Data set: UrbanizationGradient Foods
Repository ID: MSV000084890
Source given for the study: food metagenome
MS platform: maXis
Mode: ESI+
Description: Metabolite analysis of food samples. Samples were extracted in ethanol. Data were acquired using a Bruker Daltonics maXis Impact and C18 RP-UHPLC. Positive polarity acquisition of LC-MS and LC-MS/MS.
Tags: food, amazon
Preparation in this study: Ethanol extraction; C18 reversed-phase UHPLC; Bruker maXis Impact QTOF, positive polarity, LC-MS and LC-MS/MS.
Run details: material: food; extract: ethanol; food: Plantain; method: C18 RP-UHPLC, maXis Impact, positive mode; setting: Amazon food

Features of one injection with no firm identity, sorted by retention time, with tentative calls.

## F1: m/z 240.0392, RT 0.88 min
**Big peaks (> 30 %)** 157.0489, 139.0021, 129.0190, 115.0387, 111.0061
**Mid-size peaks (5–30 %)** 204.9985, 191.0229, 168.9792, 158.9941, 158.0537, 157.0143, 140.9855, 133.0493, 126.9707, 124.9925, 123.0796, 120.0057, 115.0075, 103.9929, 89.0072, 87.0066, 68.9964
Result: By mass alone: 129.0190 C5H5O4+.

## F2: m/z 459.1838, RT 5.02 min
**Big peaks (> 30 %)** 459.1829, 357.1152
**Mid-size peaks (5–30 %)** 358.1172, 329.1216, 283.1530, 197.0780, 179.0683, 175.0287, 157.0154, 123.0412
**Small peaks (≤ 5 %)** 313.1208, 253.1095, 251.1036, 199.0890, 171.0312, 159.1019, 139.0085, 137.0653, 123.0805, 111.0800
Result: Ion C19H32NaO11+, likely [M+Na]+ of C19H32O11; structure open. This scan alone may not settle the call. (p = 0.90).
Annotated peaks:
111.0800 C7H11O+
159.1019 C8H15O3+
179.0683 C8H12NaO3+
357.1152 C14H22NaO9+
459.1829 precursor

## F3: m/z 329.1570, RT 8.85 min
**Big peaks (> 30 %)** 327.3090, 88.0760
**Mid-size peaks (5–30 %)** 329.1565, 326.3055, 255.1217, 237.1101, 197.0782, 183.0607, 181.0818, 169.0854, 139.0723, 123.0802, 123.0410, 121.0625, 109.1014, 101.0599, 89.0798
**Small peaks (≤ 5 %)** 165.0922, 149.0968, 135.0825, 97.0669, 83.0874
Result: By mass alone: 109.1014 C8H13+, 88.0760 C4H10NO+.

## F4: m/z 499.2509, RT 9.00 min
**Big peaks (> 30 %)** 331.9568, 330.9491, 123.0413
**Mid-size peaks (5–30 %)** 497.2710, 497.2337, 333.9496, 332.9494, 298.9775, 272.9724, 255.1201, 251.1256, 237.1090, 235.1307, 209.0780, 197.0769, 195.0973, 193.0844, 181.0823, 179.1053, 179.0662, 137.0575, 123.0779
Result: Unknown.

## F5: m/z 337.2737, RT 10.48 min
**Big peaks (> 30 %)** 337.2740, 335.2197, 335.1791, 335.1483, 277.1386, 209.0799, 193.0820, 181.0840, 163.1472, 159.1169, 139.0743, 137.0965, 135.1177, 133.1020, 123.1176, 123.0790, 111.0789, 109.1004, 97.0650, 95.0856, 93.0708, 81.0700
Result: Composition C21H37O3+; not identified further.

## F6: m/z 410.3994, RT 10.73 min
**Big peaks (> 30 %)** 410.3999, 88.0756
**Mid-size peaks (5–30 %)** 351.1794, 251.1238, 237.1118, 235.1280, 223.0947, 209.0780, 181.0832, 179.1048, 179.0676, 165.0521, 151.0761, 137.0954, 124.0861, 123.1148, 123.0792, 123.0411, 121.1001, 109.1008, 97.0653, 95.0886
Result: By mass alone: 151.0761 C9H11O2+, 124.0861 C6H10N3+, 109.1008 C8H13+, 97.0653 C6H9O+, 88.0756 C4H10NO+.

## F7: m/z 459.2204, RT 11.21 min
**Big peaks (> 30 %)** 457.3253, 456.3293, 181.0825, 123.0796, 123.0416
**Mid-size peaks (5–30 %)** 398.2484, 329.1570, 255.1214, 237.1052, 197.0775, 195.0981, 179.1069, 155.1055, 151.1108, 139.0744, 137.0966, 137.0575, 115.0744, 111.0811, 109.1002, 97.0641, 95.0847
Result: By mass alone: 137.0966 C9H13O+, 111.0811 C7H11O+, 95.0847 C7H11+.

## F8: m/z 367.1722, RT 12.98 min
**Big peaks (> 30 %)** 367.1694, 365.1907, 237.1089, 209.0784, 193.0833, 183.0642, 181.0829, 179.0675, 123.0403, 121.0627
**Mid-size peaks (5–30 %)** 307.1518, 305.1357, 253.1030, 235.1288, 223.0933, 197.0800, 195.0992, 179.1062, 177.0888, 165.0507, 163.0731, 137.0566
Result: Best ion formula, uncertain: C17H28NaO7+. The call may need more than this one scan. (p = 0.65).
Annotated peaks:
121.0627 C6H10NaO+
163.0731 C8H12NaO2+
177.0888 C9H14NaO2+
179.0675 C8H12NaO3+
179.1062 C11H15O2+
223.0933 C10H16NaO4+
305.1357 C15H22NaO5+
307.1518 C15H24NaO5+
367.1694 precursor

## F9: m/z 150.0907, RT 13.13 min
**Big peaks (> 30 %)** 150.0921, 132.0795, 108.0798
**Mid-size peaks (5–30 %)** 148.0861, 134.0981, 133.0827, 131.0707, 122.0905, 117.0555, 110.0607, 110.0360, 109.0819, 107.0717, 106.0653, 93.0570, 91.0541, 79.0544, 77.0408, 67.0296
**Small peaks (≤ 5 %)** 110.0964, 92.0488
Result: Precursor loses H2O to 132.0795, C2H2O to 108.0798. By mass alone: 110.0607 C6H8NO+, 106.0653 C7H8N+, 91.0541 C7H7+, 79.0544 C6H7+.
